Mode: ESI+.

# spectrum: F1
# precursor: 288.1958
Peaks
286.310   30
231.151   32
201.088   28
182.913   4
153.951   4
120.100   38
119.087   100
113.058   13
Tentative composition C18H26NO2+. Some main peaks are unassigned, so the spectrum may be mixed. Eluted at 429 s.

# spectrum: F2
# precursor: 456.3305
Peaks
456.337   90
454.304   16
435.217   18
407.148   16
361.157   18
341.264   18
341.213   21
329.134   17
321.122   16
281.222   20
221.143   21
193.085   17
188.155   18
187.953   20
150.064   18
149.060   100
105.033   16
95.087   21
Small ions: 95.087 C7H11+. No confident formula. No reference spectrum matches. Eluted at 463 s.

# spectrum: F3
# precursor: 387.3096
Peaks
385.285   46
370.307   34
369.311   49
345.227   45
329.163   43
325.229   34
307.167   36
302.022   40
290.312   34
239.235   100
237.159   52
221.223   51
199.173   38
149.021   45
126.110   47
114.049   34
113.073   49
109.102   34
Small ions: 109.102 C8H13+. No confident formula. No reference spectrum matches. Eluted at 426 s.

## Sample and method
Organism: Homo sapiens
Acquired on: maXis
Method: C18 positive ESI, maXis Q-TOF
Time: week 5.5
Clinical group: healthy
Treatment: common beauty products applied
Material: skin swab, Arm
Data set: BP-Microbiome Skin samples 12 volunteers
